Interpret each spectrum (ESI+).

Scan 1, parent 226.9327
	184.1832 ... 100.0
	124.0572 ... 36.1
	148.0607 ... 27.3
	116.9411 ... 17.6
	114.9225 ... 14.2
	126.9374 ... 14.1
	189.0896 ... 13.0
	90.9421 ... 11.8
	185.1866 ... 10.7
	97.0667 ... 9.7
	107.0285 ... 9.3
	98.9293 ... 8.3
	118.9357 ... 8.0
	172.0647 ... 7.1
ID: Likely inorganic or metal-containing ion. A better scan would help confirm this. tR 734 s.

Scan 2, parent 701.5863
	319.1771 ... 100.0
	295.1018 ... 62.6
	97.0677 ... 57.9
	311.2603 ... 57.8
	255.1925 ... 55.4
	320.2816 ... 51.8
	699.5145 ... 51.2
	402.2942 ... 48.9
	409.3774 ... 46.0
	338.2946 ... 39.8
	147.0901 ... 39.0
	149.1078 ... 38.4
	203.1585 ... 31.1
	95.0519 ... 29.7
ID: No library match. Formula: undetermined. By mass alone: 149.1078 C9H13N2+. tR 639 s.

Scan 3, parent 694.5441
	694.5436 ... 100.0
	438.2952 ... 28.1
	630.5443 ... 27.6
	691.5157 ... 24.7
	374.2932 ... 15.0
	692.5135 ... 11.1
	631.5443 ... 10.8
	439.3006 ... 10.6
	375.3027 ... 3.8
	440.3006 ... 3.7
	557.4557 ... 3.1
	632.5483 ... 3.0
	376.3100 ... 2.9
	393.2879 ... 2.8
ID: Likely inorganic or metal-containing ion. A better scan would help confirm this. tR 644 s.

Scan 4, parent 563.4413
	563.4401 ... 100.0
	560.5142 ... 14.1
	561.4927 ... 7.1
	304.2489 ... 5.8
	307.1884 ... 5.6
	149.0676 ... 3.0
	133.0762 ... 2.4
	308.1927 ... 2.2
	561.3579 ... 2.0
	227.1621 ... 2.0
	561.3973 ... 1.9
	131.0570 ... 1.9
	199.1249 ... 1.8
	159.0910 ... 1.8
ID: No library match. Formula: undetermined. tR 696 s.

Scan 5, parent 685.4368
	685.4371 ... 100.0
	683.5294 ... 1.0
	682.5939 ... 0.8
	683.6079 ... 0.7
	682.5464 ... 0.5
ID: Composition C42H63NaO4P+; not identified further. Another ion of the same compound would help confirm this. tR 664 s.

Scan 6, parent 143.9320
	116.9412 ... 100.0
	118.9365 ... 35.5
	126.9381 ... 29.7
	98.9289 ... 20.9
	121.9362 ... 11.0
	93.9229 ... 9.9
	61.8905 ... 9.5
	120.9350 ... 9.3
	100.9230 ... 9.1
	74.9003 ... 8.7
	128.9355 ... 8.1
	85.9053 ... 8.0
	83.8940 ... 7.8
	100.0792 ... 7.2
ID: Likely inorganic or metal-containing ion. tR 736 s.

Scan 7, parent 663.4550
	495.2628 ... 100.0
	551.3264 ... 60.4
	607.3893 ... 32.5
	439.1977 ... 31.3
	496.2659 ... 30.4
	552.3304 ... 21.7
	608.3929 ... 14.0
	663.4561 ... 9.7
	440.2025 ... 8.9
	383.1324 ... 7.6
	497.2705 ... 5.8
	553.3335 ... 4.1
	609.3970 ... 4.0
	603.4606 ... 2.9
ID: Composition C42H64O4P+; not identified further. A better scan would help confirm this. tR 662 s.

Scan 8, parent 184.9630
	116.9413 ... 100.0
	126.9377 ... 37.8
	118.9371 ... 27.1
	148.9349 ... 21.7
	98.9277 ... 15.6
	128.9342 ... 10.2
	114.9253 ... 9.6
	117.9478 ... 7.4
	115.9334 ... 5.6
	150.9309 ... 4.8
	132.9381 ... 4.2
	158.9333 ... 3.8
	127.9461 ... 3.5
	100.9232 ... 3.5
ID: Likely inorganic or metal-containing ion. tR 737 s.

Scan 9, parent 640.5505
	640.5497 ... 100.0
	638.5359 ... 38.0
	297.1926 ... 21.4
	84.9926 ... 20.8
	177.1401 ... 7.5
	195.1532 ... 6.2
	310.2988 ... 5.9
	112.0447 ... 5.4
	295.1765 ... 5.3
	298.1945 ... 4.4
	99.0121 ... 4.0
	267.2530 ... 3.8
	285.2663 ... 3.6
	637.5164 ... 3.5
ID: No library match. Formula candidates: C38H74NO6+ (score 0.25, explains 39%). tR 672 s.

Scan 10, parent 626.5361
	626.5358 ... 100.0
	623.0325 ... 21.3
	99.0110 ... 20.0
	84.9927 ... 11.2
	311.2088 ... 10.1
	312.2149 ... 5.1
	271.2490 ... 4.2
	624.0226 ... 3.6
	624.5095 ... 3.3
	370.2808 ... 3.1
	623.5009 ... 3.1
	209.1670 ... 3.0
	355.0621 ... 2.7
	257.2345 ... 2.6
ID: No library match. Formula: undetermined. tR 685 s.

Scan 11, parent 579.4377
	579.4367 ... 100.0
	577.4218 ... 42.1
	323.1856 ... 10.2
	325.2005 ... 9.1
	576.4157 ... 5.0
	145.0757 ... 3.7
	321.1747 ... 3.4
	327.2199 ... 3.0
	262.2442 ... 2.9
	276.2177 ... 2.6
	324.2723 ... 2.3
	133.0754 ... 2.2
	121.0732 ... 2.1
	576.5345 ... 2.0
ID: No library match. Formula: undetermined. tR 627 s.

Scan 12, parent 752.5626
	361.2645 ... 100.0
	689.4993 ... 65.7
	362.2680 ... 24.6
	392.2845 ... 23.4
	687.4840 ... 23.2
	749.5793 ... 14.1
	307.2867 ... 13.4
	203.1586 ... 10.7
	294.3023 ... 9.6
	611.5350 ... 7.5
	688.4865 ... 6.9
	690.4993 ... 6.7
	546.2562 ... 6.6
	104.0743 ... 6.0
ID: Composition C43H79NO7P+; not identified further. A better scan would help confirm this. tR 732 s.

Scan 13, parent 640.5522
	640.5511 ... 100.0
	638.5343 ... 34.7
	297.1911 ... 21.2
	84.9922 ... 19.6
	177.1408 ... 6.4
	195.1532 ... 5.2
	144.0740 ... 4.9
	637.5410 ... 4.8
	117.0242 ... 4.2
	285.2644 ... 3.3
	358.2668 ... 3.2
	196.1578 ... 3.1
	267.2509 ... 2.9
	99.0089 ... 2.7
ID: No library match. Formula: undetermined. tR 711 s.

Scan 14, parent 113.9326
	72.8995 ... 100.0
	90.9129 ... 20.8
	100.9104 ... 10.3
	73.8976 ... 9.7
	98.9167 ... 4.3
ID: Likely inorganic or metal-containing ion. tR 750 s.

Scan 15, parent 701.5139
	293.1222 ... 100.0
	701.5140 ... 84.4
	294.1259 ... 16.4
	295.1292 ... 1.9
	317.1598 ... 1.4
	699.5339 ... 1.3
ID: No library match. Formula candidates: C38H73N2O7S+ (score 0.29, explains 94%). tR 725 s.

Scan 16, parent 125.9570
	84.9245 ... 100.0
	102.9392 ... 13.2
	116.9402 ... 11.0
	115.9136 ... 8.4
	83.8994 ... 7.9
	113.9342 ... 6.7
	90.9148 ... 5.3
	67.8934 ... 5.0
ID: Likely inorganic or metal-containing ion. tR 741 s.

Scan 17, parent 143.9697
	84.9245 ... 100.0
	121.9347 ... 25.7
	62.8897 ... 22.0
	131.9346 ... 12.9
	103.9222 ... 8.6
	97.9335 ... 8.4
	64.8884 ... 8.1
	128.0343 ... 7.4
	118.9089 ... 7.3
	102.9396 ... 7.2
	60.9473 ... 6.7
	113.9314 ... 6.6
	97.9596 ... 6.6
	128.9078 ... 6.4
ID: Likely inorganic or metal-containing ion. tR 742 s.

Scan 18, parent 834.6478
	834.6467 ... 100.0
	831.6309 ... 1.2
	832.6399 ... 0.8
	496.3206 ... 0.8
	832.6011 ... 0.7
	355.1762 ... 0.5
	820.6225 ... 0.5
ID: Ion formula probably C47H89NNaO9+. Another ion of the same compound would help confirm this. tR 673 s.

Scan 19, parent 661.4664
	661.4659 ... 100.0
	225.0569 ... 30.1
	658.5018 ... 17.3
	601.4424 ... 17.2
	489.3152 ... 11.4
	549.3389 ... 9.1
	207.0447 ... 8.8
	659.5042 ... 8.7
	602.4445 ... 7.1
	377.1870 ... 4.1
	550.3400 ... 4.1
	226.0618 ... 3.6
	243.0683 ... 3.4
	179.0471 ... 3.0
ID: Ion formula probably C37H66NaO8+. tR 613 s.

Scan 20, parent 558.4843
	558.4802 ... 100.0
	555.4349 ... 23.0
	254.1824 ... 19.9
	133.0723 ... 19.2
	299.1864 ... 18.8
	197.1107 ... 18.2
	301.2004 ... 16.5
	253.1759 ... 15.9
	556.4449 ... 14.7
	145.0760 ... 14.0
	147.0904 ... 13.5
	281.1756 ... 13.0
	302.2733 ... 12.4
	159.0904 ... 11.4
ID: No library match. Formula: undetermined. tR 615 s.

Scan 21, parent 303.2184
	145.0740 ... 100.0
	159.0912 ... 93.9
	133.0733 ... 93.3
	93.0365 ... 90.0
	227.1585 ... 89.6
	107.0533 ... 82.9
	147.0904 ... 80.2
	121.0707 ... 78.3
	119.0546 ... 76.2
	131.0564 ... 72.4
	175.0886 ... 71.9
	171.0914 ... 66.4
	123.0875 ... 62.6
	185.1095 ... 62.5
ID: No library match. Formula: undetermined. By mass alone: 171.0914 C11H11N2+. tR 751 s.

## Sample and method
Sample origin: Sarcophyton glaucum
Instrument: maXis
Strain: S. glaucum clade D
Latitude and longitude as deposited: 7.70 N, 134.56 E
Extract: dichloromethane-methanol (1:1)
Method: C18 reverse phase, ESI positive, maXis
Material: soft coral crude extract
Project: Sarcophyton coral samples from Palau
Keywords: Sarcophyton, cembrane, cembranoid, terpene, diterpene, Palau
